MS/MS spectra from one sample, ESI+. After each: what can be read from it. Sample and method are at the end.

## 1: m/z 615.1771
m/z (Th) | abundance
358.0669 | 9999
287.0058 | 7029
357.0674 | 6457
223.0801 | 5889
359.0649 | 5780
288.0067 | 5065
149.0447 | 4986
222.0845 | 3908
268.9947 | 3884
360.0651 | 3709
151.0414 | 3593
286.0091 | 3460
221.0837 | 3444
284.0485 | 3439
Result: Ranked ion formulas (unconfirmed): C27H32N2NaO13+ (92% of fragment height). Retention time: 3518 s.

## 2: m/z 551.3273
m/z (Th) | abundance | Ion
439.2029 | 9999 | C26H32O4P+
495.2655 | 7470 | C30H40O4P+ loss of C4H8
383.1405 | 5580 | C22H24O4P+
327.0779 | 1362 | C18H16O4P+
282.2793 | 612 | 
296.2947 | 595 | 
440.2072 | 424 | 
496.2674 | 387 | 
384.1435 | 185 | 
551.3286 | 127 | precursor
310.3105 | 123 | 
268.2634 | 114 | 
281.2951 | 101 | 
Result: Tentatively bis(2,4-ditert-butylphenyl) phenyl phosphate, CC(C)(C)c1ccc(OP(=O)(Oc2ccccc2)Oc2ccc(C(C)(C)C)cc2C(C)(C)C)c(C(C)(C)C)c1 (C34H47O4P, [M+H]+). Estimated probability 0.55. Retention time: 3521 s.
Possible structures for C34H47O4P [M+H]+ (probability): 55% bis(2,4-ditert-butylphenyl) phenyl phosphate, CC(C)(C)c1ccc(OP(=O)(Oc2ccccc2)Oc2ccc(C(C)(C)C)cc2C(C)(C)C)c(C(C)(C)C)c1; 45% not listed

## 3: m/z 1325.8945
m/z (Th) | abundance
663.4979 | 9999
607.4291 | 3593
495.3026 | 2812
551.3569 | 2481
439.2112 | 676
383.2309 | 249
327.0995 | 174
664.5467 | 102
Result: Ion formula probably C84H127O8P2+. Another ion of the same compound would help confirm this. Some main peaks are unassigned, so the spectrum may be mixed. Retention time: 3524 s.

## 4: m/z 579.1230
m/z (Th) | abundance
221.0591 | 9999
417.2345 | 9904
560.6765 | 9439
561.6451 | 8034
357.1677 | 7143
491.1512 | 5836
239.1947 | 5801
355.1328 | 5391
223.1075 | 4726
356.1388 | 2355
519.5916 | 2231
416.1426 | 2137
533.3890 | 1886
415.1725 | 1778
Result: Reads as siloxane background ion. A better scan would help confirm this. Estimated probability 0.93. Retention time: 3525 s.

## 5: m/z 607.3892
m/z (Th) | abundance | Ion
495.2647 | 9999 | C30H40O4P+
551.3275 | 2512 | C34H48O4P+ loss of C4H8
439.2022 | 2396 | C26H32O4P+
607.3885 | 231 | precursor
383.1405 | 230 | 
95.0850 | 103 | 
Result: C38H56O4P+; most likely C38H55O4P as [M+H]+. No structure assigned. Estimated probability 0.88. Retention time: 3534 s.
Possible structures for C38H55O4P [M+H]+ (probability): 16% CC(C)(C)c1ccc(OP(=O)(Oc2ccc(C(C)(C)C)cc2C(C)(C)C)Oc2ccc(C(C)(C)C)cc2C(C)(C)C)cc1 (in silico); 4% (2-tert-butylphenyl) bis(2,4-ditert-butylphenyl) phosphate, CC(C)(C)c1ccc(OP(=O)(Oc2ccccc2C(C)(C)C)Oc2ccc(C(C)(C)C)cc2C(C)(C)C)c(C(C)(C)C)c1; 80% not listed

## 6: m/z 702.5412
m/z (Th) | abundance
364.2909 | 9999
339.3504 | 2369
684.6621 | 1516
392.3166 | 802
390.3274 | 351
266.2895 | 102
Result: Ion formula C39H77NO7P+; adduct and structure open. A better scan would help confirm this. Retention time: 3546 s.

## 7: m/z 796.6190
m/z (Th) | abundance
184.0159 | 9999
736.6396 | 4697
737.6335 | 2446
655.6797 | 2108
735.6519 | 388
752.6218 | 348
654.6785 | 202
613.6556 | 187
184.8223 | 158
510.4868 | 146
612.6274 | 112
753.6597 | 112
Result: Ion formula probably C44H88NNaO7P+. Another ion of the same compound would help confirm this. Estimated probability 0.51. Retention time: 3550 s.

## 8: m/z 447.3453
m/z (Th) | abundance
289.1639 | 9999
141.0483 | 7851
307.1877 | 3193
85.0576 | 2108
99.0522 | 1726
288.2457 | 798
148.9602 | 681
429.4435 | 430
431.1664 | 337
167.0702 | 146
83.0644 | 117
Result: Ion formula probably C28H47O4+. Some main peaks are unassigned, so the spectrum may be mixed. Retention time: 3553 s.

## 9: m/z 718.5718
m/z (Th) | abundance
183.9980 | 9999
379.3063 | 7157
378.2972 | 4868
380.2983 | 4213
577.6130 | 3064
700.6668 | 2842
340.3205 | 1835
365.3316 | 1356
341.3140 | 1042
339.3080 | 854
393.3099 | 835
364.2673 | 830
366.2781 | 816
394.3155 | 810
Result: Ion formula probably C40H81NO7P+. A better scan would help confirm this. Retention time: 3554 s.

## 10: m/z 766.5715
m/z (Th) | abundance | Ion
406.3709 | 9999 | 
707.6010 | 7250 | 
361.3259 | 2130 | 
378.3284 | 2060 | 
748.6853 | 1748 | 
389.3731 | 792 | 
392.3305 | 641 | C28H42N+
184.0371 | 579 | C4H11NO5P+
625.6705 | 519 | 
668.6025 | 353 | 
611.7493 | 188 | 
375.3261 | 142 | 
583.6498 | 105 | 
Result: Ion formula probably C44H81NO7P+. A better scan would help confirm this. Estimated probability 0.84. Retention time: 3556 s.

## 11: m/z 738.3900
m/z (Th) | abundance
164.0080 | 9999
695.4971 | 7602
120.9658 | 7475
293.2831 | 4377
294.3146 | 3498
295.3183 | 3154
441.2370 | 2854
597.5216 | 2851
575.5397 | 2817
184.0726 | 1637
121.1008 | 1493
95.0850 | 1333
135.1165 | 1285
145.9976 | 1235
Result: Low-mass fragments fit 135.1165 C10H15+, 121.1008 C9H13+, 95.0850 C7H11+. Retention time: 3562 s.

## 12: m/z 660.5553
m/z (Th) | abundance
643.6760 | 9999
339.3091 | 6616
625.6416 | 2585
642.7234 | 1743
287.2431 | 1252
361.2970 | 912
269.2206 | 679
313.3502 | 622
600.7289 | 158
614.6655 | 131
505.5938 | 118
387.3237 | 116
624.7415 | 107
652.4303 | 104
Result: Ion formula C41H74NO5+; adduct and structure open. A better scan would help confirm this. Some main peaks are unassigned, so the spectrum may be mixed. Retention time: 3567 s.

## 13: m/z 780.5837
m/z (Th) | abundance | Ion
388.2922 | 9999 | 
146.9816 | 8578 | 
363.2890 | 7616 | C23H39O3+
389.2957 | 6835 | 
721.5131 | 6064 | C42H74O7P+ loss of C3H9N
387.2886 | 5082 | C25H39O3+
391.3197 | 3393 | C25H43O3+
184.0730 | 3281 | C5H15NO4P+
393.2955 | 2737 | 
95.0851 | 2440 | C7H11+
293.2831 | 2199 | C20H37O+
93.0694 | 1930 | C7H9+
121.1009 | 1733 | C9H13+
91.0538 | 1712 | C7H7+
Result: Ion formula probably C45H83NO7P+. A better scan would help confirm this. Estimated probability 0.68. Retention time: 3570 s.

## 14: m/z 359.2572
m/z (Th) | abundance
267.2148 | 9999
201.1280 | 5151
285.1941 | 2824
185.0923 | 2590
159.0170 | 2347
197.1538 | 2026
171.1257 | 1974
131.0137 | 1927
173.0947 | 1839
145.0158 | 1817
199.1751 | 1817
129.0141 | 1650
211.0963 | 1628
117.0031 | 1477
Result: Ion formula probably C23H35O3+. Some main peaks are unassigned, so the spectrum may be mixed. Retention time: 3572 s.

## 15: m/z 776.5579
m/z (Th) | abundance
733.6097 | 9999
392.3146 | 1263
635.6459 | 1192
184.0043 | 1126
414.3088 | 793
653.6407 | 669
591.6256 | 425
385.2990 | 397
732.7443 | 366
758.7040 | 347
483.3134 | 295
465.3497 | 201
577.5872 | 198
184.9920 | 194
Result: Ion formula probably C45H79NO7P+. A better scan would help confirm this. Some main peaks are unassigned, so the spectrum may be mixed. Retention time: 3573 s.

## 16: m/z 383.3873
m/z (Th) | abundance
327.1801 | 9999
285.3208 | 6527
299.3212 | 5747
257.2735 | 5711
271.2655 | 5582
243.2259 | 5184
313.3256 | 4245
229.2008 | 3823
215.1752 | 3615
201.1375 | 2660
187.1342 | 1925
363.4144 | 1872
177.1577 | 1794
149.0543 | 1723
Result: Ion formula probably C25H51O2+. A better scan would help confirm this. Some main peaks are unassigned, so the spectrum may be mixed. Retention time: 3575 s.

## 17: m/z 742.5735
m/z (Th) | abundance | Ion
339.2889 | 9999 | C21H39O3+
184.0731 | 7929 | C5H15NO4P+
353.3044 | 6528 | C22H41O3+
683.4970 | 3840 | C39H72O7P+ loss of C3H9N
337.2735 | 1887 | C21H37O3+
404.2918 | 1754 | C21H43NO4P+
537.5230 | 1615 | C35H69O3+
371.4072 | 1562 | 
742.5701 | 1089 | precursor
390.2762 | 1063 | C20H41NO4P+
325.2736 | 1032 | C20H37O3+
146.9815 | 1016 | 
379.3201 | 904 | C24H43O3+
372.4105 | 831 | 
Result: Ion formula probably C42H81NO7P+. Retention time: 3577 s.

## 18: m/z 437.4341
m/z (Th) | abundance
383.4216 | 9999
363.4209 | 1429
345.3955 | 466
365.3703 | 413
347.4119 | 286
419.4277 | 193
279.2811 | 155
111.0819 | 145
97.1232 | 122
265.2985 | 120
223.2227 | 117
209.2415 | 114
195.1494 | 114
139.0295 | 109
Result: Ion formula probably C29H57O2+. Another ion of the same compound would help confirm this. Retention time: 3579 s.

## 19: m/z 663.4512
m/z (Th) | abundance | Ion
495.2649 | 9999 | C30H40O4P+
551.3279 | 6957 | C34H48O4P+
607.3901 | 2012 | C38H56O4P+ loss of C4H8
439.2027 | 1450 | C26H32O4P+
663.4528 | 157 | precursor
Result: [M+H]+ of C42H63O4P; probably Tris(2,4-di-tert-butylphenyl)phosphate, CC(C)(C)c1ccc(OP(=O)(Oc2ccc(C(C)(C)C)cc2C(C)(C)C)Oc2ccc(C(C)(C)C)cc2C(C)(C)C)c(C(C)(C)C)c1 or a near isomer. Estimated probability 0.75. Retention time: 3584 s.
Possible structures for C42H63O4P [M+H]+ (probability): 40% Tris(2,4-di-tert-butylphenyl)phosphate, CC(C)(C)c1ccc(OP(=O)(Oc2ccc(C(C)(C)C)cc2C(C)(C)C)Oc2ccc(C(C)(C)C)cc2C(C)(C)C)c(C(C)(C)C)c1; 4% tris(3,5-ditert-butylphenyl) phosphate, CC(C)(C)c1cc(OP(=O)(Oc2cc(C(C)(C)C)cc(C(C)(C)C)c2)Oc2cc(C(C)(C)C)cc(C(C)(C)C)c2)cc(C(C)(C)C)c1; 56% not listed

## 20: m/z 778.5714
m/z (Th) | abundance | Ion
392.3161 | 9999 | C24H42NO3+
387.3299 | 3115 | 
420.3546 | 1832 | 
760.6626 | 1588 | 
734.5773 | 1000 | 
735.5987 | 568 | 
637.6420 | 446 | 
359.2743 | 415 | C27H35+
654.6393 | 287 | 
294.3098 | 266 | 
418.3138 | 209 | 
510.3611 | 172 | 
653.5990 | 146 | 
393.2644 | 142 | 
Result: Ion formula probably C45H81NO7P+. Retention time: 3585 s.

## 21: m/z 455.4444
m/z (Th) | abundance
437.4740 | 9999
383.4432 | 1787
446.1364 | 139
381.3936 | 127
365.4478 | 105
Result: Ion formula probably C29H59O3+. A better scan would help confirm this. Some main peaks are unassigned, so the spectrum may be mixed. Retention time: 3586 s.

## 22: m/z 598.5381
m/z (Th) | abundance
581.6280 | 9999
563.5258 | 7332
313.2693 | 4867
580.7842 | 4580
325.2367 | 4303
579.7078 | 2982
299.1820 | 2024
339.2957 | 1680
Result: Ion formula probably C36H72NO5+. Retention time: 3602 s.

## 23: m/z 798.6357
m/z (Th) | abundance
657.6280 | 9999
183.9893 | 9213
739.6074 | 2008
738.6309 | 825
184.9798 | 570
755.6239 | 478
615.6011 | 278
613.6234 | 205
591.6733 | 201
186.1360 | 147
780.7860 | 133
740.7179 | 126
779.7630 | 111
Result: Ion formula probably C46H89NO7P+. A better scan would help confirm this. Retention time: 3606 s.

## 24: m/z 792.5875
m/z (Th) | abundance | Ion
406.3358 | 9999 | 
387.3297 | 3564 | 
733.6356 | 3332 | 
432.3741 | 2563 | 
607.6583 | 2510 | 
774.7042 | 2153 | 
183.9912 | 1979 | C7H5O4P+•
651.6605 | 1019 | 
185.0278 | 586 | 
668.8101 | 552 | 
606.6099 | 433 | 
186.0228 | 389 | 
361.3137 | 377 | 
732.8593 | 286 | 
Result: Likely the lipid PC 38:4 (C46H84NO8P, [M+H-H2O]+). Estimated probability 0.74. Retention time: 3608 s.

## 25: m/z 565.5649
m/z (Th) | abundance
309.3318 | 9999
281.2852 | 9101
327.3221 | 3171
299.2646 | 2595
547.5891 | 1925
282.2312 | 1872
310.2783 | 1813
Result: Ion formula C36H73N2O2+; adduct and structure open. A better scan would help confirm this. Some main peaks are unassigned, so the spectrum may be mixed. Retention time: 3610 s.

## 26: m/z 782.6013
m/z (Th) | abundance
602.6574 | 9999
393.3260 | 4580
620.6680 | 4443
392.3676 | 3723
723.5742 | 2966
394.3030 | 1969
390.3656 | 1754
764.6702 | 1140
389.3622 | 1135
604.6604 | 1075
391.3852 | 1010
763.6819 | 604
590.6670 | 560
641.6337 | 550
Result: Ion formula probably C45H85NO7P+. A better scan would help confirm this. Retention time: 3618 s.

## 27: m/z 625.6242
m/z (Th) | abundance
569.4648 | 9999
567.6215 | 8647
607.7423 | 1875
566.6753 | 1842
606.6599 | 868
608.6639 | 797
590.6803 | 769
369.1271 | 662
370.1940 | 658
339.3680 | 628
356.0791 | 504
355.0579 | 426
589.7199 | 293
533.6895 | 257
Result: Reads as inorganic or metal-containing ion. A better scan would help confirm this. Estimated probability 0.78. Retention time: 3620 s.

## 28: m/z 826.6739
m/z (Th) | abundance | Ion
627.5401 | 9999 | 
767.5998 | 8411 | C45H83O9+ loss of C3H9N
783.5585 | 5854 | 
808.7276 | 4976 | 
184.0545 | 2958 | 
685.5941 | 1175 | C41H81O7+
725.5444 | 1146 | 
646.6954 | 954 | 
768.7142 | 721 | 
703.6604 | 665 | C46H87O4+
766.5803 | 614 | 
222.0122 | 589 | 
628.4801 | 566 | 
605.6893 | 542 | 
Result: Ion formula probably C48H92NO9+. A better scan would help confirm this. Estimated probability 0.71. Retention time: 3622 s.

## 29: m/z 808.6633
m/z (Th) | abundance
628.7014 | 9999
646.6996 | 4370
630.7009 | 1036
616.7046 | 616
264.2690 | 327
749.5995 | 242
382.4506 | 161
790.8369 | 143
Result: Ion formula C48H90NO8+; adduct and structure open. A better scan would help confirm this. Some main peaks are unassigned, so the spectrum may be mixed. Retention time: 3622 s.

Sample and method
Organism or sample type: Homo sapiens
MS platform: LTQ Orbitrap Velos
Method: lipidomics, positive mode
Time: 24 hours
Treatment: MERS-CoV delta4b mutant infection
Material: Calu-3 2B4 cells
Project: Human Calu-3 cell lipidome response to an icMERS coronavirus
